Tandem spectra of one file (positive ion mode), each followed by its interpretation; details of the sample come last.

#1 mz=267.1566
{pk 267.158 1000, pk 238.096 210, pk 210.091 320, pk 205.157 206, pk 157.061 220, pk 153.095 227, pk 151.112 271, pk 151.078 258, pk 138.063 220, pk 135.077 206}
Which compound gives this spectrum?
Best ion formula, uncertain: C15H23O4+. This scan alone may not settle the call. Some main peaks are unassigned, so the spectrum may be mixed. RT 209 s.

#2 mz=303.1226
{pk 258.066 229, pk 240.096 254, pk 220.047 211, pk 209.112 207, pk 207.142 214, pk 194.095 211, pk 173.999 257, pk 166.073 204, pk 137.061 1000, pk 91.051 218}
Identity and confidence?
Best ion formula, uncertain: C17H19O5+. This scan alone may not settle the call. Some main peaks are unassigned, so the spectrum may be mixed. RT 215 s.

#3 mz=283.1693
{pk 283.169 827 <C19H23O2+ precursor>, pk 272.131 127, pk 271.105 134, pk 197.054 193, pk 189.125 221 <C13H17O+ (C6H6O lost)>, pk 147.081 200 <C10H11O+>, pk 121.031 118, pk 108.058 129, pk 107.050 1000 <C7H7O+>, pk 89.060 116}
Identity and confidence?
Best ion formula, uncertain: C19H23O2+. Estimated probability 0.58. RT 219 s.

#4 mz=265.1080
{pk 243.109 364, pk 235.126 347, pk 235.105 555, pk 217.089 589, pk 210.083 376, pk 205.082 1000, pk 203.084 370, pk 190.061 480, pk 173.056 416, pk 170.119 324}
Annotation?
Best ion formula, uncertain: C14H17O5+. This scan alone may not settle the call. Some main peaks are unassigned, so the spectrum may be mixed. RT 223 s.

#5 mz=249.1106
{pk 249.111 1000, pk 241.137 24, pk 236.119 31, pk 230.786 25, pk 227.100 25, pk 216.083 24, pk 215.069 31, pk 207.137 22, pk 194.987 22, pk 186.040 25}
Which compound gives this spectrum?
Best ion formula, uncertain: C12H18NaO4+. Another ion of the same compound would help confirm this. RT 226 s.

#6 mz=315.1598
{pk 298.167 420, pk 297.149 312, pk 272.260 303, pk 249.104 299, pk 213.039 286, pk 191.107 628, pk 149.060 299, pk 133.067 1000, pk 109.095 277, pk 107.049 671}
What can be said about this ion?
Best ion formula, uncertain: C19H23O4+. Some main peaks are unassigned, so the spectrum may be mixed. RT 226 s.

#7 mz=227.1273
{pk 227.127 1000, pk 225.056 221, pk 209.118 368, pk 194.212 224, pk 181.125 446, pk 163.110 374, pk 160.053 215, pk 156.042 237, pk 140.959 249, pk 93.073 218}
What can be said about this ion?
Best ion formula, uncertain: C12H19O4+. Some main peaks are unassigned, so the spectrum may be mixed. RT 227 s.

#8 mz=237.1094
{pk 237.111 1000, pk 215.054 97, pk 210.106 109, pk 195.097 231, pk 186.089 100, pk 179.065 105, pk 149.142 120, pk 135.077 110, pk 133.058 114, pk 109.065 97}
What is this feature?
Best ion formula, uncertain: C11H18NaO4+. Another ion of the same compound would help confirm this. RT 229 s.

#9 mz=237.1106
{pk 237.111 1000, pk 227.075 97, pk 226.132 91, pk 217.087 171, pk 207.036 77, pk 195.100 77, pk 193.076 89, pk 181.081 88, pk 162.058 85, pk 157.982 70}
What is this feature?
Best ion formula, uncertain: C11H18NaO4+. Another ion of the same compound would help confirm this. RT 230 s.

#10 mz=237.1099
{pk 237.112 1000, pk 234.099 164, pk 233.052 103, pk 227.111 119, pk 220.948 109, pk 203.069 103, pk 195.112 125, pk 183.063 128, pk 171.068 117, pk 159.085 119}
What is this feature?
Best ion formula, uncertain: C11H18NaO4+. Another ion of the same compound would help confirm this. RT 231 s.

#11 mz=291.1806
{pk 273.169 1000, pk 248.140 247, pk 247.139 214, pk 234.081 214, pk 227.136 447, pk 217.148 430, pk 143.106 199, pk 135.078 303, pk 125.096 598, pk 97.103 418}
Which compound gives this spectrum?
Best ion formula, uncertain: C14H27O6+. This scan alone may not settle the call. Some main peaks are unassigned, so the spectrum may be mixed. RT 241 s.

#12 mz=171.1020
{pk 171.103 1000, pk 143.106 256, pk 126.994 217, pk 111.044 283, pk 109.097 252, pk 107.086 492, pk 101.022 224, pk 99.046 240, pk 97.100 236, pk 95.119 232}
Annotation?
Ion C9H15O3+, likely [M+H]+ of C9H14O3; structure open. RT 251 s.

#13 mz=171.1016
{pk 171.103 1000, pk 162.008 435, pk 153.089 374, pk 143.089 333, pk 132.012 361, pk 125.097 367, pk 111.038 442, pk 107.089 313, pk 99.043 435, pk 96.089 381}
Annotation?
Best ion formula, uncertain: C9H15O3+. Some main peaks are unassigned, so the spectrum may be mixed. RT 253 s.

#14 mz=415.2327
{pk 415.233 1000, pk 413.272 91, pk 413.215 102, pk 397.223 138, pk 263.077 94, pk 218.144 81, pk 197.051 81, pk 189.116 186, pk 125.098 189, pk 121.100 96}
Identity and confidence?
Best ion formula, uncertain: C21H35O8+. Another ion of the same compound would help confirm this. RT 260 s.

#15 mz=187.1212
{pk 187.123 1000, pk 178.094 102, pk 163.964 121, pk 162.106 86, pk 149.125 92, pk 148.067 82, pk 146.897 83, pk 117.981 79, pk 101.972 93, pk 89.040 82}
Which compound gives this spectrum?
Best ion formula, uncertain: C10H16N2Na+. Another ion of the same compound would help confirm this. RT 262 s.

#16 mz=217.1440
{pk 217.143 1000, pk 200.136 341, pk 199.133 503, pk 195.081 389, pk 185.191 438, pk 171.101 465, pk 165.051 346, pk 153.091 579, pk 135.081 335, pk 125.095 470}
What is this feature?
Best ion formula, uncertain: C11H21O4+. RT 265 s.

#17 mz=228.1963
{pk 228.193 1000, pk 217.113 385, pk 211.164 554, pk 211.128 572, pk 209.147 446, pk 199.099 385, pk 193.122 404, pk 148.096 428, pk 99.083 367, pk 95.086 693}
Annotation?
Best ion formula, uncertain: C13H26NO2+. Some main peaks are unassigned, so the spectrum may be mixed. RT 269 s.

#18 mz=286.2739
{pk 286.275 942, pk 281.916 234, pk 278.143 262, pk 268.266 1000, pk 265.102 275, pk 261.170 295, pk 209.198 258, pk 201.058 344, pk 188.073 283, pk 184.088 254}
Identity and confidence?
Best ion formula, uncertain: C17H36NO2+. Some main peaks are unassigned, so the spectrum may be mixed. RT 308 s.

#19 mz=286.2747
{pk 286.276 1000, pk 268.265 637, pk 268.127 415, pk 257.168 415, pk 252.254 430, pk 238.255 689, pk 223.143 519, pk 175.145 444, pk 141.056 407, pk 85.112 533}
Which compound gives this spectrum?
Best ion formula, uncertain: C17H36NO2+. RT 314 s.

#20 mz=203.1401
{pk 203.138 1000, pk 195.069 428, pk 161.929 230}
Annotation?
The ion is C12H20NaO+. Another ion of the same compound would help confirm this. RT 318 s.

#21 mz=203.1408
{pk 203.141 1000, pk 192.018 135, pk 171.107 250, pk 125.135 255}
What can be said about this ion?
Best ion formula, uncertain: C12H20NaO+. Another ion of the same compound would help confirm this. RT 322 s.

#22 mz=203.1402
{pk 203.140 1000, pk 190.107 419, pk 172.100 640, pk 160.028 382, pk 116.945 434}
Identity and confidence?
The ion is C12H20NaO+. Another ion of the same compound would help confirm this. Some main peaks are unassigned, so the spectrum may be mixed. RT 325 s.

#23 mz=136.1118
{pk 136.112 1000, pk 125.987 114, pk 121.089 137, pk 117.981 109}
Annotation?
The ion is C9H14N+. RT 329 s.

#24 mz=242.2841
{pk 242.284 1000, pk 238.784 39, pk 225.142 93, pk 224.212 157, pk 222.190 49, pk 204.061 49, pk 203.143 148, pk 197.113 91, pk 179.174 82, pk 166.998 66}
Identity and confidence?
Best ion formula, uncertain: C16H36N+. RT 336 s.

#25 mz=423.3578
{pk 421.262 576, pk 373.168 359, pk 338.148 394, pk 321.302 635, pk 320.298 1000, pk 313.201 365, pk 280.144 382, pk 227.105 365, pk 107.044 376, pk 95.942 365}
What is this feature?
Best ion formula, uncertain: C25H47N2O3+. This scan alone may not settle the call. Some main peaks are unassigned, so the spectrum may be mixed. RT 339 s.

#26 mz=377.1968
{pk 346.206 94, pk 311.123 87, pk 307.186 100, pk 298.244 270, pk 297.286 87, pk 297.242 1000 <C16H34NaO3+ (SO3 lost)>, pk 290.098 91, pk 145.047 93 <C4H10NaO4+>, pk 133.084 162, pk 113.099 90}
What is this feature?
Best ion formula, uncertain: C16H34NaO6S+. Estimated probability 0.58. RT 355 s.
Candidates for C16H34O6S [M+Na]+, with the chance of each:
- 2-(2-dodecoxyethoxy)ethyl hydrogen sulfate, CCCCCCCCCCCCOCCOCCOS(=O)(=O)O 0.44
- something else 0.56

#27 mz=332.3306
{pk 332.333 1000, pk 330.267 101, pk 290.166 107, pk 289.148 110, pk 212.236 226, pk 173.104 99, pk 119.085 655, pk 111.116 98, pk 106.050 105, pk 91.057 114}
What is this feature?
Best ion formula, uncertain: C23H42N+. RT 372 s.

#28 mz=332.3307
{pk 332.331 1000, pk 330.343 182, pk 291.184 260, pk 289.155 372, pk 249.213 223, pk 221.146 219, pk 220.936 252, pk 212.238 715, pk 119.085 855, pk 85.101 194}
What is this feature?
Best ion formula, uncertain: C23H42N+. RT 373 s.

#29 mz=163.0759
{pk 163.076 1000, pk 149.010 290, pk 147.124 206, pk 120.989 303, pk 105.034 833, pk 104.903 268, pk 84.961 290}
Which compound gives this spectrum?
Best ion formula, uncertain: C10H11O2+. RT 373 s.

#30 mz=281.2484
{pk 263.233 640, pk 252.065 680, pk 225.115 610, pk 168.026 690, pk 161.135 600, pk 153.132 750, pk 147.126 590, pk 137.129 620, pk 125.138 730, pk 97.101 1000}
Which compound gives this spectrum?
Best ion formula, uncertain: C18H33O2+. Some main peaks are unassigned, so the spectrum may be mixed. RT 375 s.

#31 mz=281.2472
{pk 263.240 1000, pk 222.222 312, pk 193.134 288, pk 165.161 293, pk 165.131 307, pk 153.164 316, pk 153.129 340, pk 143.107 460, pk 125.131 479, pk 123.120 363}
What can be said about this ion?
Best ion formula, uncertain: C18H33O2+. Some main peaks are unassigned, so the spectrum may be mixed. RT 379 s.

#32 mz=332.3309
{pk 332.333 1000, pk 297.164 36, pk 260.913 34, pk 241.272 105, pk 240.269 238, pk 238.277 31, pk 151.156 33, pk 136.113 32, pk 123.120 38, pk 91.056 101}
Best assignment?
Tentatively Benzyl-dimethyl-tetradecylammonium, CCCCCCCCCCCCCC[N+](C)(C)Cc1ccccc1 or a related isomer (C23H42N, [M]+). RT 381 s.

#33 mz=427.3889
{pk 427.390 190 <C25H51N2O3+ precursor>, pk 425.274 66, pk 385.185 111, pk 383.172 49, pk 329.681 37, pk 325.331 346, pk 324.327 1000 <C21H42NO+>, pk 324.264 37, pk 309.278 48 <C20H37O2+>, pk 102.069 39}
What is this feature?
Tentatively carboxymethyl-dimethyl-[3-(octadecanoylamino)propyl]azanium, CCCCCCCCCCCCCCCCCC(=O)NCCC[N+](C)(C)CC(=O)[O-] or a related isomer (C25H50N2O3, [M+H]+). Estimated probability 0.54. RT 387 s.
Candidates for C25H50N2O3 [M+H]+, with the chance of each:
- carboxymethyl-dimethyl-[3-(octadecanoylamino)propyl]azanium, CCCCCCCCCCCCCCCCCC(=O)NCCC[N+](C)(C)CC(=O)[O-] 0.54
- CC(C)CCCCCCCCCCCCCCC(=O)NCCC[N+](C)(C)CC(=O)[O-] 0.04
- something else 0.42

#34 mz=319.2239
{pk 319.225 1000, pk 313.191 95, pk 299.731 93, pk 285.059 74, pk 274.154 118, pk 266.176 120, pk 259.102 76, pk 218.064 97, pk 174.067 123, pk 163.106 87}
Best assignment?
The ion is C18H32NaO3+. Another ion of the same compound would help confirm this. RT 397 s.

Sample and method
Species: Homo sapiens
MS platform: maXis
Extract: ethanol-water (1:1)
Material: hand skin swab
Time: 4 months after first collection (Time2)
Method: maXis Impact, ESI positive
Data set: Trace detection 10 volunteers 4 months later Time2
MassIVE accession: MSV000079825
